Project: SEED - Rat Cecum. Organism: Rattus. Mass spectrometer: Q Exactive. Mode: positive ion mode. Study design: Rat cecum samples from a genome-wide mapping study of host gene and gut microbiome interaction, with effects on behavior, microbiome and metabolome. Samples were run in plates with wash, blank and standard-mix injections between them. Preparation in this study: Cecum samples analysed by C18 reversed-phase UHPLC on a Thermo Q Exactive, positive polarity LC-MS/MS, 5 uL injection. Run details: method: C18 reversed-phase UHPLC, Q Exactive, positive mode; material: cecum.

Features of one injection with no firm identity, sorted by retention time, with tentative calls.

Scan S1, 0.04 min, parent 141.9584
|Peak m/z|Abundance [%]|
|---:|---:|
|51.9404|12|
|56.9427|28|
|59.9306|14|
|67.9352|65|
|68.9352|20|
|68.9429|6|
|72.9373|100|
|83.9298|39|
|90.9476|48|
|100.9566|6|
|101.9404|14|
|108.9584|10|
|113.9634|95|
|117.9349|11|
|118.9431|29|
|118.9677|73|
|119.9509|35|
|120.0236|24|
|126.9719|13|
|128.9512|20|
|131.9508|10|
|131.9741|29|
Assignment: Reads as inorganic or metal-containing ion.

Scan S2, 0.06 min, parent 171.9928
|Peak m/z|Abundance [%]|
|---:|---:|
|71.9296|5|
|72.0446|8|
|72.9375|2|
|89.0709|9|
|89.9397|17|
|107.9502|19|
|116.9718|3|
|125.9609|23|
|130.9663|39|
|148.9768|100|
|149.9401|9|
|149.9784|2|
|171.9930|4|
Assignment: Reads as inorganic or metal-containing ion.

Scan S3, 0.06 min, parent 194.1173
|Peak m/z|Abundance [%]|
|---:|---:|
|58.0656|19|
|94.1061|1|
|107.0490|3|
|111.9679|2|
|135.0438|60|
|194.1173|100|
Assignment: [M]+ of C11H16NO2; best candidate, uncertain: (4-carboxyphenyl)methyl-trimethylazanium, C[N+](C)(C)Cc1ccc(C(=O)O)cc1.
Annotated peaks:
194.1173 precursor
135.0438 C8H7O2+ (C3H9N lost)
107.0490 C7H7O+ (C4H9NO lost)
58.0656 C3H8N+ (C8H8O2 lost)
Structure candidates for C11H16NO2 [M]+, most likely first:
58% (4-carboxyphenyl)methyl-trimethylazanium, C[N+](C)(C)Cc1ccc(C(=O)O)cc1
6% (3-carboxyphenyl)methyl-trimethylazanium, C[N+](C)(C)Cc1cccc(C(=O)O)c1
36% none of these

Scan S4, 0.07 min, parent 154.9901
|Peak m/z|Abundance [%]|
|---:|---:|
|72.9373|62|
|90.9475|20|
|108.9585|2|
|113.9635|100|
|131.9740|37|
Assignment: Reads as inorganic or metal-containing ion.

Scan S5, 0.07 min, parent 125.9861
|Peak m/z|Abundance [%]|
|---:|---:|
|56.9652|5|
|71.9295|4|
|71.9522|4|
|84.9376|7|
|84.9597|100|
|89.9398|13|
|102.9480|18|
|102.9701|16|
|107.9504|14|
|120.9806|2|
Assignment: Reads as inorganic or metal-containing ion.

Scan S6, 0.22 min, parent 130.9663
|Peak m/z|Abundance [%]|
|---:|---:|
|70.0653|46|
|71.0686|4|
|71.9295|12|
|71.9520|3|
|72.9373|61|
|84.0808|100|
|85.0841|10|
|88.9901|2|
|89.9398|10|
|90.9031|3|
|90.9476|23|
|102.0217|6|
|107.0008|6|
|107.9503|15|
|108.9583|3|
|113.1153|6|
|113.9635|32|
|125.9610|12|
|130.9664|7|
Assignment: Probably not a sample metabolite as such: iron adduct ion, FeC2H5NO2+.

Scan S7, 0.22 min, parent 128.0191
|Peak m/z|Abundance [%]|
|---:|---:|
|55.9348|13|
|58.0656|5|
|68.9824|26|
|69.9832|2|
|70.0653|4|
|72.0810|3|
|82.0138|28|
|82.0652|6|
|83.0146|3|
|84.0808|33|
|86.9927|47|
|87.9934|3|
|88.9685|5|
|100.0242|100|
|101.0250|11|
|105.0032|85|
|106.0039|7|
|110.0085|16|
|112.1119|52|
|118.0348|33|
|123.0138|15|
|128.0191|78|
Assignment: Probably not a sample metabolite as such: magnesium adduct ion, MgC3H6NO3+.

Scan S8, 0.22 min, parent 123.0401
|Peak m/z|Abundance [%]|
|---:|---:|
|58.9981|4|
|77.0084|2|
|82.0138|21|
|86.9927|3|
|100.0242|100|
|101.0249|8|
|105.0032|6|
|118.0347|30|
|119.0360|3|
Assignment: Probably not a sample metabolite as such: magnesium adduct ion, MgC4H7N2O+.

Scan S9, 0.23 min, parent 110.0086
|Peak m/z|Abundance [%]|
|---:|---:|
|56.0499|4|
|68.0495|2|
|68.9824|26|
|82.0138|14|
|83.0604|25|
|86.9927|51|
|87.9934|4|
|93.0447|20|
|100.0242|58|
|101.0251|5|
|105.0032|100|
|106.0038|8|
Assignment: Probably not a sample metabolite as such: magnesium adduct ion, MgC3H4NO2+.

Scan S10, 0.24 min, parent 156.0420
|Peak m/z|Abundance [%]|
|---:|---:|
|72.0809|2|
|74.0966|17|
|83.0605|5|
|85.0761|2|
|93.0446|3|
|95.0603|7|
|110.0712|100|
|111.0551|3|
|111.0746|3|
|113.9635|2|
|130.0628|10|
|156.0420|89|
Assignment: Reads as inorganic or metal-containing ion. This scan alone may not settle the call.

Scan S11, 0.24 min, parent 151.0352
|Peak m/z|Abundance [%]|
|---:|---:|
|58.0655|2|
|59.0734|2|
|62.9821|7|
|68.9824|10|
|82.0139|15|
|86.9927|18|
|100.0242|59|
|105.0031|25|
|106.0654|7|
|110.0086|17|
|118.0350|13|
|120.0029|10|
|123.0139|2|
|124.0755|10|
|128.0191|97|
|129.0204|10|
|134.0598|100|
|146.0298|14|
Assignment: Probably not a sample metabolite as such: magnesium adduct ion, MgC5H7N2O2+.

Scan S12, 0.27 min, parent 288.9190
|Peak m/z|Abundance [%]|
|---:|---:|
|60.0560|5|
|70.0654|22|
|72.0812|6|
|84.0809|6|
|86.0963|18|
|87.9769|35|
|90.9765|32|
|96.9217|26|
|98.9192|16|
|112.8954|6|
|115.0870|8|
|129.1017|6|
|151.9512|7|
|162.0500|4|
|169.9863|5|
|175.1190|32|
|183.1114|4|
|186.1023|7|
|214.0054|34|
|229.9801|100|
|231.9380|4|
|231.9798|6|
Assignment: Reads as inorganic or metal-containing ion.

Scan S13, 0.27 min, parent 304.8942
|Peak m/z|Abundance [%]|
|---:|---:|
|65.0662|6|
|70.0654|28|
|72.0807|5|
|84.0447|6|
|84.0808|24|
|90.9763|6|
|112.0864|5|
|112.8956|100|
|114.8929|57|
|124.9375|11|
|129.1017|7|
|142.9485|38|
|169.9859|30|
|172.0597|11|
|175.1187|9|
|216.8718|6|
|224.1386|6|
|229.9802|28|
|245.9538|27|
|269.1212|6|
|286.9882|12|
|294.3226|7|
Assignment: Reads as inorganic or metal-containing ion.

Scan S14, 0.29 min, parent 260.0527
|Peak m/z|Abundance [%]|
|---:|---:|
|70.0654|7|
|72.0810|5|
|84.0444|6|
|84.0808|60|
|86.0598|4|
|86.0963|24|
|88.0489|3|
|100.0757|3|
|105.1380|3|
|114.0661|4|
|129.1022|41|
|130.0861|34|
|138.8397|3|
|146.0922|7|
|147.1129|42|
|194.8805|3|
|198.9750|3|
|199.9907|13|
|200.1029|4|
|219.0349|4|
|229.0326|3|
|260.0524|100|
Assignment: Best ion formula, uncertain: C11H11NNaO5+. This ion alone may not settle the call.

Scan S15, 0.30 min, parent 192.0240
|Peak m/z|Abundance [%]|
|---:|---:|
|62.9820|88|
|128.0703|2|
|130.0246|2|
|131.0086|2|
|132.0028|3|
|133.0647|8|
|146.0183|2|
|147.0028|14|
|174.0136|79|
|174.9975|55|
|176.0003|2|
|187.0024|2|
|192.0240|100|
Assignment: Losses from the precursor: NH3 to 174.9975, H2O to 174.0136, CH3NO to 147.0028, C5H7NO3 to 62.9820. No formula scored well. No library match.
